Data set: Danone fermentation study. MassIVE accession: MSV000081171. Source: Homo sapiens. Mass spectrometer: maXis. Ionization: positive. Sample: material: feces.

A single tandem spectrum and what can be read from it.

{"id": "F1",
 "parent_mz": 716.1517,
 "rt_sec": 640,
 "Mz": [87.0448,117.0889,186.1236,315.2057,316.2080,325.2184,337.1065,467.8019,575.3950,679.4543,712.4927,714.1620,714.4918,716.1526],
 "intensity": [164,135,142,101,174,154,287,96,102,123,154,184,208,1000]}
Small ions: 87.0448 C4H7O2+.
